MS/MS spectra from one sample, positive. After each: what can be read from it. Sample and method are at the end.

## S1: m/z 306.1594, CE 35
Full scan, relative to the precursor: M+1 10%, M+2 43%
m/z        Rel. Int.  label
56.050     83         C3H6N+
60.056     76
70.066     312        C4H8N+
86.097     76         C5H12N+
104.053    333        C4H10NS+
112.051    81         C4H6N3O+
115.087    89         C5H11N2O+
116.071    122        C5H10NO2+
158.093    181        C6H12N3O2+
174.039    161
174.070    236        C6H12N3OS+
175.119    819        C6H15N4O2+
289.133    158        C11H21N4O3S+
306.160    1000       C11H24N5O3S+ (precursor)
ID: Likely formula C11H23N5O3S ([M+H]+, ion C11H24N5O3S+). Class: Carboxylic acids and derivatives. Estimated probability 0.71. RT = 480 s.
Structure candidates for C11H23N5O3S [M+H]+, most likely first: Arginylmethionine, CSCCC(NC(=O)C(N)CCCNC(=N)N)C(=O)O (23%); methionylarginine, CSCCC(N)C(=O)NC(CCCNC(=N)N)C(=O)O (5%); none of these (72%)

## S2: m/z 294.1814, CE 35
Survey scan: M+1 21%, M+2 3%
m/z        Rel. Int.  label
84.081     1000       C5H10N+
101.108    57         C5H13N2+
120.081    31
129.103    226        C6H13N2O+
130.087    49         C6H12NO2+
147.113    91         C6H15N2O2+
277.155    107        C15H21N2O3+
294.182    127        C15H24N3O3+ (precursor)
ID: [M+H]+ of C15H23N3O3; a weak lead is Lysylphenylalanine, NCCCCC(N)C(=O)NC(Cc1ccccc1)C(=O)O or something close to it. Class: Carboxylic acids and derivatives. Estimated probability 0.59. RT = 480 s.
Structure candidates for C15H23N3O3 [M+H]+, most likely first: Lysylphenylalanine, NCCCCC(N)C(=O)NC(Cc1ccccc1)C(=O)O (59%); phenylalanyllysine, NCCCCC(NC(=O)C(N)Cc1ccccc1)C(=O)O (6%); none of these (35%)

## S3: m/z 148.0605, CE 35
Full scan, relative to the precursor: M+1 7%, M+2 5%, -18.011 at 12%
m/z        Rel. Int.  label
74.025     79         C2H4NO2+
84.045     1000       C4H6NO+
84.081     189
85.065     492
93.034     32
101.017    271
102.056    308        C4H8NO2+
102.092    244
119.050    79
120.045    59
121.029    78
130.050    315        C5H8NO3+
130.087    41
148.061    72         C5H10NO4+ (precursor)
ID: Likely formula C5H9NO4 ([M+H]+, ion C5H10NO4+). Class: Carboxylic acids and derivatives. Estimated probability 0.83. RT = 482 s.
Structure candidates for C5H9NO4 [M+H]+, most likely first: glutamic acid, NC(CCC(=O)O)C(=O)O (34%); threo-beta-Methylaspartic acid, CC(C(=O)O)C(N)C(=O)O (13%); 4-Hydroxyglutamate semialdehyde, NC(CC(O)C=O)C(=O)O (10%); none of these (43%)

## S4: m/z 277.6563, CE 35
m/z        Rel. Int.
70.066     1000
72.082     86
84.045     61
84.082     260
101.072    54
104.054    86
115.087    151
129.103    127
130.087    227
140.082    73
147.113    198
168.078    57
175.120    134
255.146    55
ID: Low-mass fragments fit 70.066 C4H8N+. Often a marker: 70.066 (proline immonium); isomers are possible. No formula scored well. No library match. RT = 487 s

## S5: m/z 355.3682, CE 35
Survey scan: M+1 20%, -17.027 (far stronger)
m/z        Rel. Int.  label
69.071     413        C5H9+
70.066     865        C4H8N+
81.071     240        C6H9+
83.086     466        C6H11+
95.086     307        C7H11+
97.102     400        C7H13+
110.072    346
111.117    337        C8H15+
135.117    321        C10H15+
203.195    316
285.010    237
303.305    285
321.316    351
338.342    1000       C22H44NO+
ID: A weak lead: FA 22:1 amide, C22H43NO, [M+NH4]+. Estimated probability 0.75. RT = 488 s

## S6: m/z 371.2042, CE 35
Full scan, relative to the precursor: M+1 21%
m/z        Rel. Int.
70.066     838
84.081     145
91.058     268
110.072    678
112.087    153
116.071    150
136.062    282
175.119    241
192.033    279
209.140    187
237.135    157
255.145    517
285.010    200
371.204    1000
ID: Low-mass fragments fit 136.062 C5H6N5+, 116.071 C5H10NO2+, 112.087 C5H10N3+, 110.072 C5H8N3+, 84.081 C5H10N+, 70.066 C4H8N+. Often a marker: 136.062 (protonated adenine), 110.072 (histidine immonium), 84.081 (lysine or pipecolate immonium); isomers are possible. Formula candidates: C15H27N6O5+ (score 0.38, explains 86%). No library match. RT = 490 s

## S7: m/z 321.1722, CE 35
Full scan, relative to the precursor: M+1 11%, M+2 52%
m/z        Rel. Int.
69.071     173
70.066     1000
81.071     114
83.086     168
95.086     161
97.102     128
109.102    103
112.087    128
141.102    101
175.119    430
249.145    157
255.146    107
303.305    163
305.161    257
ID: Low-mass fragments fit 141.102 C7H13N2O+, 112.087 C5H10N3+, 109.102 C8H13+, 97.102 C7H13+, 95.086 C7H11+, 83.086 C6H11+, 81.071 C6H9+, 70.066 C4H8N+, 69.071 C5H9+. Often a marker: 70.066 (proline immonium); isomers are possible. No formula scored well. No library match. RT = 494 s

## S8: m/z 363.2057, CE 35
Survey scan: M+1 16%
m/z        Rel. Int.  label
70.066     381        C4H8N+
72.082     712        C4H10N+
84.082     115        C5H10N+
86.061     295        C4H8NO+
127.087    321        C6H11N2O+
143.082    127        C6H11N2O2+
169.098    1000       C8H13N2O2+
171.077    226        C7H11N2O3+
240.171    336        C12H22N3O2+
274.159    102        C12H24N3O2S+
275.107    136        C11H19N2O4S+
292.133    313
346.180    454
363.207    459        C15H31N4O4S+ (precursor)
ID: Likely formula C15H30N4O4S ([M+H]+, ion C15H31N4O4S+). Estimated probability 0.79. RT = 495 s

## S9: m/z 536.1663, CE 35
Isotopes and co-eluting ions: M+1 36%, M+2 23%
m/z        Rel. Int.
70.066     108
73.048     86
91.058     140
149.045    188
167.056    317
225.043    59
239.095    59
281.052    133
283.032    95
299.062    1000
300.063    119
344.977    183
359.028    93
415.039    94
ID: Low-mass fragments fit 149.045 C5H9O5+, 70.066 C4H8N+. No formula scored well. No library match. RT = 495 s

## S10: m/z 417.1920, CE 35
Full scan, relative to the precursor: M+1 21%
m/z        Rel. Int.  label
70.066     227        C4H8N+
84.045     73         C4H6NO+
104.053    82         C4H10NS+
112.087    118        C5H10N3+
115.087    119        C5H11N2O+
116.071    63         C5H10NO2+
150.059    151        C5H12NO2S+
181.097    92         C9H13N2O2+
209.092    187        C10H13N2O3+
240.146    72         C10H18N5O2+
251.114    112        C11H15N4O3+
268.141    149        C11H18N5O3+
286.151    1000       C11H20N5O4+
417.192    822        C16H29N6O5S+ (precursor)
ID: [M+H-H2O]+ of C16H30N6O6S; a weak lead is Glu-Arg-Met, CSCCC(NC(=O)C(CCCN=C(N)N)NC(=O)C(N)CCC(=O)O)C(=O)O or something close to it. Estimated probability 0.51. RT = 496 s.
Structure candidates, most likely first: Glu-Arg-Met, CSCCC(NC(=O)C(CCCN=C(N)N)NC(=O)C(N)CCC(=O)O)C(=O)O as [M+H-H2O]+ (28%); CSCCC(NC(=O)C(CCCNC(=N)N)NC(=O)C1CCC(=O)N1)C(=O)O as [M+H]+ (in silico) (4%); none of these (68%)

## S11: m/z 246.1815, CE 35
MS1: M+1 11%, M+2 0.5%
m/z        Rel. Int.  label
55.055     44         C4H7+
70.066     25
72.082     583        C4H10N+
84.081     352        C5H10N+
101.108    34
129.103    590        C6H13N2O+
130.087    622        C6H12NO2+
147.113    1000       C6H15N2O2+
148.061    31
148.117    23
211.144    24
228.171    55         C11H22N3O2+
229.155    42         C11H21N2O3+
246.182    338        C11H24N3O3+ (precursor)
ID: [M+H]+ of C11H23N3O3; a weak lead is Valyllysine, CC(C)C(N)C(=O)NC(CCCCN)C(=O)O or something close to it. Class: Carboxylic acids and derivatives. Estimated probability 0.62. RT = 497 s.
Structure candidates for C11H23N3O3 [M+H]+, most likely first: Valyllysine, CC(C)C(N)C(=O)NC(CCCCN)C(=O)O (62%); none of these (38%)

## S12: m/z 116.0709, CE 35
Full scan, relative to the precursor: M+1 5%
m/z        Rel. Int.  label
70.066     1000       C4H8N+
116.071    263        C5H10NO2+ (precursor)
ID: Likely Proline, O=C(O)C1CCCN1 or a close isomer (C5H9NO2, [M+H]+). Class: Carboxylic acids and derivatives. Estimated probability 0.85. RT = 497 s.
Structure candidates for C5H9NO2 [M+H]+, most likely first: Proline, O=C(O)C1CCCN1 (31%); none of these (69%)

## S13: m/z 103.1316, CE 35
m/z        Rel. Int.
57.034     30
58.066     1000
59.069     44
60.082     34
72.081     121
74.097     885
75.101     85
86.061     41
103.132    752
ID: No formula scored well. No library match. RT = 499 s

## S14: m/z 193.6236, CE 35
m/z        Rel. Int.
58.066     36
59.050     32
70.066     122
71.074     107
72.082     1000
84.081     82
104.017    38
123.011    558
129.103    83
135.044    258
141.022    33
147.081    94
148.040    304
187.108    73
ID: No formula scored well. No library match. The spectrum may be mixed. RT = 501 s

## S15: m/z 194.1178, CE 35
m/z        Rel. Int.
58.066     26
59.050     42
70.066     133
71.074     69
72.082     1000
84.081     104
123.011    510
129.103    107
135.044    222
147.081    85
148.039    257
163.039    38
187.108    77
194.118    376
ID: Low-mass fragments fit 84.081 C5H10N+, 72.082 C4H10N+, 70.066 C4H8N+. No formula scored well. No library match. The spectrum may be mixed. RT = 503 s

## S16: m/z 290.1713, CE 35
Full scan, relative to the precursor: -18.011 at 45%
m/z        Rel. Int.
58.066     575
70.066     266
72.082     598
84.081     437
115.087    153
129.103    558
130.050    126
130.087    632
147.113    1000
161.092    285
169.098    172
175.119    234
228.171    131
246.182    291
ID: Mass differences fit CO2 to 246.182. Low-mass fragments fit 169.098 C8H13N2O2+, 161.092 C6H13N2O3+, 147.113 C6H15N2O2+, 130.087 C6H12NO2+, 130.050 C5H8NO3+, 129.103 C6H13N2O+, 115.087 C5H11N2O+, 84.081 C5H10N+, 72.082 C4H10N+, 70.066 C4H8N+. Often a marker: 84.081 (lysine or pipecolate immonium), 70.066 (proline immonium); isomers are possible. Formula candidates: C12H24N3O5+ (score 0.45, explains 82%). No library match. RT = 503 s

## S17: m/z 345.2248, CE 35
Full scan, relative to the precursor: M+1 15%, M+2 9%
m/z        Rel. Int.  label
70.066     143        C4H8N+
86.097     72         C5H12N+
115.087    74         C5H11N2O+
140.082    111        C6H10N3O+
158.093    54         C6H12N3O2+
172.108    48         C7H14N3O2+
173.092    57         C7H13N2O3+
175.119    51         C6H15N4O2+
197.104    240        C8H13N4O2+
214.130    58         C8H16N5O2+
215.114    67         C8H15N4O3+
232.141    1000       C8H18N5O3+
271.177    85         C12H23N4O3+
345.225    586        C14H29N6O4+ (precursor)
ID: [M+H]+ of C14H28N6O4; a weak lead is Gly-Arg-Ile, CCC(C)C(NC(=O)C(CCCN=C(N)N)NC(=O)CN)C(=O)O or something close to it. Class: Polypeptides. Estimated probability 0.51. RT = 508 s

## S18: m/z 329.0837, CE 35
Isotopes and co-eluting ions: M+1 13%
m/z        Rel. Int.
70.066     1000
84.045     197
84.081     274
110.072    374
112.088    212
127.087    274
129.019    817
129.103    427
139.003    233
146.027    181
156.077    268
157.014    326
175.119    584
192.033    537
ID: Low-mass fragments fit 129.019 C5H5O4+, 127.087 C6H11N2O+, 112.088 C5H10N3+, 110.072 C5H8N3+, 84.081 C5H10N+, 84.045 C4H6NO+, 70.066 C4H8N+. Often a marker: 110.072 (histidine immonium), 84.081 (lysine or pipecolate immonium), 84.045 (glutamate or glutamine fragment); isomers are possible. No formula scored well. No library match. RT = 508 s

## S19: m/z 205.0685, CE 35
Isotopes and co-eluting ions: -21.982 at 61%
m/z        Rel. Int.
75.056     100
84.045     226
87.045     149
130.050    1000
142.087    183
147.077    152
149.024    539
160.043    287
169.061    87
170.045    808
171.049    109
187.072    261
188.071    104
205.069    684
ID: Composition C6H14NaO6+; not identified further. Another ion of the same compound would help confirm this. Much of the strong signal is not assigned to this ion. RT = 509 s

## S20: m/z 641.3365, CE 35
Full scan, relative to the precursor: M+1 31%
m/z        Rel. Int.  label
70.066     1000       C4H8N+
86.061     88         C4H8NO+
110.072    122        C5H8N3+
115.087    88         C5H11N2O+
127.087    220        C6H11N2O+
141.102    97         C7H13N2O+
155.082    170        C7H11N2O2+
171.077    177        C7H11N2O3+
215.114    89         C8H15N4O3+
226.119    123        C10H16N3O3+
242.114    161        C10H16N3O4+
255.146    239
312.167    232        C12H26NO8+
641.337    484        C26H45N10O9+ (precursor)
ID: Likely formula C26H44N10O9 ([M+H]+, ion C26H45N10O9+). Class: Polypeptides. Estimated probability 0.84. RT = 511 s

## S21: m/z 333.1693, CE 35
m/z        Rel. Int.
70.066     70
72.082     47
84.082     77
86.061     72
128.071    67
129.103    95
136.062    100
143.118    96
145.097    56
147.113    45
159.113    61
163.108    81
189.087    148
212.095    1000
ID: Low-mass fragments fit 159.113 C7H15N2O2+, 145.097 C6H13N2O2+, 143.118 C7H15N2O+, 129.103 C6H13N2O+, 128.071 C6H10NO2+, 86.061 C4H8NO+, 84.082 C5H10N+, 70.066 C4H8N+. No formula scored well. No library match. The spectrum may be mixed. RT = 514 s

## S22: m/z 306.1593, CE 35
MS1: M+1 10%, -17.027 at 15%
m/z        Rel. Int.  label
60.056     152
70.066     787        C4H8N+
84.081     78         C5H10N+
104.053    64         C4H10NS+
110.072    55         C5H8N3+
112.087    143        C5H10N3+
129.103    107        C6H13N2O+
158.093    120        C6H12N3O2+
175.119    531        C6H15N4O2+
213.099    60         C8H13N4O3+
246.128    85         C10H20N3O2S+
247.111    133
289.133    294        C11H21N4O3S+
306.160    1000       C11H24N5O3S+ (precursor)
ID: Likely formula C11H23N5O3S ([M+H]+, ion C11H24N5O3S+). Class: Carboxylic acids and derivatives. Estimated probability 0.73. RT = 515 s.
Structure candidates for C11H23N5O3S [M+H]+, most likely first: Arginylmethionine, CSCCC(NC(=O)C(N)CCCNC(=N)N)C(=O)O (32%); methionylarginine, CSCCC(N)C(=O)NC(CCCNC(=N)N)C(=O)O (5%); none of these (63%)

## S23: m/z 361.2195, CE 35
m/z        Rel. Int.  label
70.066     306        C4H8N+
72.082     868        C4H10N+
84.081     643        C5H10N+
129.019    482        C5H5O4+
129.102    829        C6H13N2O+
130.087    167        C6H12NO2+
147.113    246        C6H15N2O2+
158.092    236        C6H12N3O2+
159.113    512        C7H15N2O2+
175.119    719        C6H15N4O2+
186.124    171        C8H16N3O2+
187.108    195        C8H15N2O3+
304.876    198
361.221    1000       C14H29N6O5+ (precursor)
ID: Best ion formula, uncertain: C14H29N6O5+. Estimated probability 0.58. The spectrum may be mixed. RT = 517 s.
Structure candidates for C14H28N6O5 [M+H]+, most likely first: Ser-Val-Arg, CC(C)C(NC(=O)C(N)CO)C(=O)NC(CCCN=C(N)N)C(=O)O (7%); Val-Ser-Arg, CC(C)C(N)C(=O)NC(CO)C(=O)NC(CCCN=C(N)N)C(=O)O (4%); none of these (89%)

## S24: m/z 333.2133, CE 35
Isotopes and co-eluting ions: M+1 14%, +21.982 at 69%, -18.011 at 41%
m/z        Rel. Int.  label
70.066     69         C4H8N+
72.081     79         C4H10N+
84.081     196        C5H10N+
86.061     62         C4H8NO+
129.103    312        C6H13N2O+
130.086    171        C6H12NO2+
136.062    47
147.113    220        C6H15N2O2+
159.113    270        C7H15N2O2+
187.108    42         C8H15N2O3+
189.087    115        C7H13N2O4+
212.095    1000
234.145    91         C9H20N3O4+
333.214    197        C14H29N4O5+ (precursor)
ID: Likely formula C14H28N4O5 ([M+H]+, ion C14H29N4O5+). Class: Polypeptides. Estimated probability 0.96. RT = 521 s

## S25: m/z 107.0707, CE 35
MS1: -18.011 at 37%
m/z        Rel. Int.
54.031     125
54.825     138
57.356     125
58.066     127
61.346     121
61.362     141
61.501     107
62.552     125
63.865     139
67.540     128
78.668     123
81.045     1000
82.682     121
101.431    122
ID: Best ion formula, uncertain: C4H11O3+. May be an in-source fragment. Much of the strong signal is not assigned to this ion. RT = 522 s

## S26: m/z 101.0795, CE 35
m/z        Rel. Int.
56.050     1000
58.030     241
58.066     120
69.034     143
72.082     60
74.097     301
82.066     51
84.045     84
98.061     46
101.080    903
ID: No formula scored well. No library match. RT = 525 s

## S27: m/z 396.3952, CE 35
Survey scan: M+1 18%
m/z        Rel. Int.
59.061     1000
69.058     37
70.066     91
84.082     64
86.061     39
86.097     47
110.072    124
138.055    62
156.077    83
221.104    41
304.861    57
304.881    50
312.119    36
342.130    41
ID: Low-mass fragments fit 156.077 C6H10N3O2+, 138.055 C7H8NO2+, 110.072 C5H8N3+, 84.082 C5H10N+, 70.066 C4H8N+. No formula scored well. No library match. RT = 526 s

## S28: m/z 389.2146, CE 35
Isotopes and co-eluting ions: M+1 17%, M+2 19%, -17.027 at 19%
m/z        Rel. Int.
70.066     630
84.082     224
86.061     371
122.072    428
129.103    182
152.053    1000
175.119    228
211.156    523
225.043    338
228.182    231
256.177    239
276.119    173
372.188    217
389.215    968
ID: Mass differences fit NH3 to 372.188. Low-mass fragments fit 129.103 C6H13N2O+, 122.072 C6H8N3+, 86.061 C4H8NO+, 84.082 C5H10N+, 70.066 C4H8N+. Often a marker: 84.082 (lysine or pipecolate immonium), 70.066 (proline immonium); isomers are possible. No formula scored well. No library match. RT = 526 s

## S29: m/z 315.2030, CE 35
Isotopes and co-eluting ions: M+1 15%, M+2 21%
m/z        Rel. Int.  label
70.066     533        C4H8N+
84.082     908        C5H10N+
87.045     77         C4H7O2+
129.103    220        C6H13N2O+
156.077    86         C6H10N3O2+
187.108    1000       C8H15N2O3+
203.020    106
209.129    111        C11H17N2O2+
212.096    344
225.043    109
226.155    161        C11H20N3O2+
297.192    89
304.868    167
315.203    260        C14H27N4O4+ (precursor)
ID: Likely formula C14H26N4O4 ([M+H]+, ion C14H27N4O4+). Estimated probability 0.99. RT = 529 s.
Structure candidates for C14H26N4O4 [M+H]+, most likely first: Lys-Pro-Ala, CC(NC(=O)C1CCCN1C(=O)C(N)CCCCN)C(=O)O (22%); none of these (78%)

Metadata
Organism or sample type: Bacteroides thetaiotaomicron
MS platform: Thermo Q-Exactive HF
Preparation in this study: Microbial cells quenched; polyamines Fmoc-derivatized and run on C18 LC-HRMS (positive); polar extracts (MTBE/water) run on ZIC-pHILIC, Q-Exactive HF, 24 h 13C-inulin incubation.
Method: HILIC-HRMS
Strain: ATCC 29148
Material: microbial cells
Treatment: 13C-labelled inulin tracer
Time: 24 h
Project: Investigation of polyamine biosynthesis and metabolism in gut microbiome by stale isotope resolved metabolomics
